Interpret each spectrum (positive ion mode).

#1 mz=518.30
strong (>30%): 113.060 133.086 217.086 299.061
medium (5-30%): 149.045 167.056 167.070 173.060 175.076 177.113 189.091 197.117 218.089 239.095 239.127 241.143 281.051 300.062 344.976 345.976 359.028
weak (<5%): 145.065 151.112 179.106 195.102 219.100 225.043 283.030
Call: Small ions: 149.045 C5H9O5+, 113.060 C6H9O2+. No confident formula. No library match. RT 840 s.

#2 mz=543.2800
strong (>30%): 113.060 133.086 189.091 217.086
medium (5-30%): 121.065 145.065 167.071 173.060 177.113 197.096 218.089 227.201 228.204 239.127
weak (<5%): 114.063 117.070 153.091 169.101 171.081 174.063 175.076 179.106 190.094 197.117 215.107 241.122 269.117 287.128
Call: Small ions: 121.065 C8H9O+, 113.060 C6H9O2+. No confident formula. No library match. RT 841 s.

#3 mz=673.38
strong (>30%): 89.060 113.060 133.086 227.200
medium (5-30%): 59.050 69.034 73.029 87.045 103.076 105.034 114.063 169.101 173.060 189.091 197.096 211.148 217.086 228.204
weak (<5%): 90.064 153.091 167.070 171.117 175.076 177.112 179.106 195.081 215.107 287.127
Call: Small ions: 113.060 C6H9O2+, 103.076 C5H11O2+, 89.060 C4H9O2+, 87.045 C4H7O2+, 73.029 C3H5O2+, 69.034 C4H5O+, 59.050 C3H7O+. Commonly read as 89.060 (polyethylene glycol unit), though other structures fit. No confident formula. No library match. RT 842 s.

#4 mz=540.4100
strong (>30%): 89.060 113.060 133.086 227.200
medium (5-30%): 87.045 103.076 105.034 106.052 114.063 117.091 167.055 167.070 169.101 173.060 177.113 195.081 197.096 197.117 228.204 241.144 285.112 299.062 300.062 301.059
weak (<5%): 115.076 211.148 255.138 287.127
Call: Small ions: 117.091 C6H13O2+, 113.060 C6H9O2+, 103.076 C5H11O2+, 89.060 C4H9O2+, 87.045 C4H7O2+. Commonly read as 89.060 (polyethylene glycol unit), though other structures fit. No confident formula. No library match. RT 843 s.

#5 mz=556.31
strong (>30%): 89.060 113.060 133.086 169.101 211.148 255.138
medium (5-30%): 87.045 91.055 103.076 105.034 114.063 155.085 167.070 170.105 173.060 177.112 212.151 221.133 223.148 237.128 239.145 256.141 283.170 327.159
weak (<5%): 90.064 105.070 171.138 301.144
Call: Small ions: 113.060 C6H9O2+, 103.076 C5H11O2+, 91.055 C7H7+, 89.060 C4H9O2+, 87.045 C4H7O2+. Commonly read as 89.060 (polyethylene glycol unit), though other structures fit. No confident formula. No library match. RT 844 s.

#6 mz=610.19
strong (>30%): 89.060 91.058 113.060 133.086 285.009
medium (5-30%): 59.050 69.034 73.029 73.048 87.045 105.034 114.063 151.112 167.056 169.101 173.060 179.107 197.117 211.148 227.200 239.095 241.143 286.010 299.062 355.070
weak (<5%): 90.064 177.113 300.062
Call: Small ions: 113.060 C6H9O2+, 89.060 C4H9O2+, 87.045 C4H7O2+, 73.029 C3H5O2+, 69.034 C4H5O+, 59.050 C3H7O+. Commonly read as 89.060 (polyethylene glycol unit), though other structures fit. No confident formula. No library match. RT 845 s.

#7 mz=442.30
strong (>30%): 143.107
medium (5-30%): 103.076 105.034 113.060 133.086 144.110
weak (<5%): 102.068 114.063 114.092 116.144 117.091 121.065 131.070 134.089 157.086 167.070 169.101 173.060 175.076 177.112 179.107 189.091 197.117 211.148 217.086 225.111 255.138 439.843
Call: Small ions: 113.060 C6H9O2+, 103.076 C5H11O2+. No confident formula. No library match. RT 847 s.

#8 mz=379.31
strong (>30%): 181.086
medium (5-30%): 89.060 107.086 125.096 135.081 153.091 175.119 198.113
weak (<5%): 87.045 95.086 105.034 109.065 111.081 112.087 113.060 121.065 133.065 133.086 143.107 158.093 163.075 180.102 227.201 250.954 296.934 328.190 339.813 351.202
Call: Small ions: 125.096 C8H13O+, 107.086 C8H11+, 89.060 C4H9O2+. No confident formula. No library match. RT 847 s.

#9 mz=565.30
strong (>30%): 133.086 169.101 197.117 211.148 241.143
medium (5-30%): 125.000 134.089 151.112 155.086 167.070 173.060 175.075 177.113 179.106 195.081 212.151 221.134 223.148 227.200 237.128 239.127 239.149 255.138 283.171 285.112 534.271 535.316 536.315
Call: Small ions: 155.086 C12H11+. No confident formula. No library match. RT 848 s.

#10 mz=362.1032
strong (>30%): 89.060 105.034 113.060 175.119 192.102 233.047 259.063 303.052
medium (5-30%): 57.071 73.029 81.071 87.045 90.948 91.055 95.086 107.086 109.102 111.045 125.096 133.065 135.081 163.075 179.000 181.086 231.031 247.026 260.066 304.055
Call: Small ions: 135.081 C9H11O+, 133.065 C9H9O+, 125.096 C8H13O+, 113.060 C6H9O2+, 111.045 C6H7O2+, 109.102 C8H13+, 107.086 C8H11+, 95.086 C7H11+, 91.055 C7H7+, 89.060 C4H9O2+, 87.045 C4H7O2+, 81.071 C6H9+, 73.029 C3H5O2+. Commonly read as 89.060 (polyethylene glycol unit), though other structures fit. No confident formula. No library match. RT 848 s.

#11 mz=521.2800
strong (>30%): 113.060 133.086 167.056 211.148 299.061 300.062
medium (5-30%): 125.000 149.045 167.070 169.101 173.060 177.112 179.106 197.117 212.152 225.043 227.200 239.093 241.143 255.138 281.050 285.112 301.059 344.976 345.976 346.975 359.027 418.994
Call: Small ions: 149.045 C5H9O5+, 113.060 C6H9O2+. No confident formula. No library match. RT 848 s.

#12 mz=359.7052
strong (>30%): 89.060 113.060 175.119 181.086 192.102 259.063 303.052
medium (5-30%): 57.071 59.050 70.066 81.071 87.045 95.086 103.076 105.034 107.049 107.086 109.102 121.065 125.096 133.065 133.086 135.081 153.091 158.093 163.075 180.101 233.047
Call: Small ions: 158.093 C6H12N3O2+, 125.096 C8H13O+, 121.065 C8H9O+, 113.060 C6H9O2+, 109.102 C8H13+, 107.086 C8H11+, 107.049 C7H7O+, 103.076 C5H11O2+, 95.086 C7H11+, 89.060 C4H9O2+, 87.045 C4H7O2+, 81.071 C6H9+, 70.066 C4H8N+. Commonly read as 89.060 (polyethylene glycol unit), though other structures fit. No confident formula. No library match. RT 849 s.

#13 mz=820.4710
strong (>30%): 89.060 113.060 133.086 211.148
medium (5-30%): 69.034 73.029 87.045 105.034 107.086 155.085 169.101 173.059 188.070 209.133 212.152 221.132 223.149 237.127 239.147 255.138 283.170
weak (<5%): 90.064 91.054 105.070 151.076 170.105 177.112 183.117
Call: Small ions: 113.060 C6H9O2+, 107.086 C8H11+, 89.060 C4H9O2+, 87.045 C4H7O2+, 73.029 C3H5O2+, 69.034 C4H5O+. Commonly read as 89.060 (polyethylene glycol unit), though other structures fit. No confident formula. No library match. RT 849 s.

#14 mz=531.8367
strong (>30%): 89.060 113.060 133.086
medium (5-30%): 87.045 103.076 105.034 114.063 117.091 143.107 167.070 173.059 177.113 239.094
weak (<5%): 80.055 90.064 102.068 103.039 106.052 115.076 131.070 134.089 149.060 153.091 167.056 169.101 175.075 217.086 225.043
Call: Small ions: 117.091 C6H13O2+, 113.060 C6H9O2+, 103.076 C5H11O2+, 89.060 C4H9O2+, 87.045 C4H7O2+. Commonly read as 89.060 (polyethylene glycol unit), though other structures fit. No confident formula. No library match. RT 849 s.

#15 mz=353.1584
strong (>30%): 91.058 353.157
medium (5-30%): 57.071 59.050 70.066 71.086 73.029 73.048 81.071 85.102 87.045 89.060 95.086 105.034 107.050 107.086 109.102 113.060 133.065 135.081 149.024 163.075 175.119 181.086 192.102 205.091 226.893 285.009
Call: Small ions: 133.065 C9H9O+, 113.060 C6H9O2+, 109.102 C8H13+, 107.086 C8H11+, 107.050 C7H7O+, 95.086 C7H11+, 89.060 C4H9O2+, 87.045 C4H7O2+, 85.102 C6H13+, 81.071 C6H9+, 73.029 C3H5O2+, 71.086 C5H11+, 70.066 C4H8N+, 59.050 C3H7O+, 57.071 C4H9+. Commonly read as 89.060 (polyethylene glycol unit), 70.066 (proline immonium), though other structures fit. No confident formula. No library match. RT 850 s.

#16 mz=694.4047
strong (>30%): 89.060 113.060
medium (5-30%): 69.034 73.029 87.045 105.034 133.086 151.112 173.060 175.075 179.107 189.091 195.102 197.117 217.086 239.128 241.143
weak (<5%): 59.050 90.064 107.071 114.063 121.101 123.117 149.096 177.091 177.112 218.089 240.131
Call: Small ions: 113.060 C6H9O2+, 89.060 C4H9O2+, 87.045 C4H7O2+, 73.029 C3H5O2+, 69.034 C4H5O+. Commonly read as 89.060 (polyethylene glycol unit), though other structures fit. No confident formula. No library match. RT 850 s.

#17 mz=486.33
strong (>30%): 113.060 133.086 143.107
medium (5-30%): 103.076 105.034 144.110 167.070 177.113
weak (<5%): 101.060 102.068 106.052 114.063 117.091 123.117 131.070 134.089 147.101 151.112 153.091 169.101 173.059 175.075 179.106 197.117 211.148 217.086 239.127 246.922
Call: Small ions: 113.060 C6H9O2+, 103.076 C5H11O2+. No confident formula. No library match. RT 851 s.

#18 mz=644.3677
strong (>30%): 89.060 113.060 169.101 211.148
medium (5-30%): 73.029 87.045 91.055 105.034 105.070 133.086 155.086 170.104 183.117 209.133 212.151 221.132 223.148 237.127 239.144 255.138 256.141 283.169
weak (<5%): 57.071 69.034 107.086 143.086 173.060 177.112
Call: Small ions: 113.060 C6H9O2+, 105.070 C8H9+, 91.055 C7H7+, 89.060 C4H9O2+, 87.045 C4H7O2+, 73.029 C3H5O2+. Commonly read as 89.060 (polyethylene glycol unit), though other structures fit. No confident formula. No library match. RT 851 s.

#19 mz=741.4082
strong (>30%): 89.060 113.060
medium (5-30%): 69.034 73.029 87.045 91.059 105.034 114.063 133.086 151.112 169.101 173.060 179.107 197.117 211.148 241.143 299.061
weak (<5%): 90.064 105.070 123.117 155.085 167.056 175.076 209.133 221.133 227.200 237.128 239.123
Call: Small ions: 113.060 C6H9O2+, 89.060 C4H9O2+, 87.045 C4H7O2+, 73.029 C3H5O2+, 69.034 C4H5O+. Commonly read as 89.060 (polyethylene glycol unit), though other structures fit. No confident formula. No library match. RT 852 s.

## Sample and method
Sample origin: Theonella swinhoei
Acquired on: Q Exactive
Sample metadata: material: whole sponge; strain: yellow chemotype
Project: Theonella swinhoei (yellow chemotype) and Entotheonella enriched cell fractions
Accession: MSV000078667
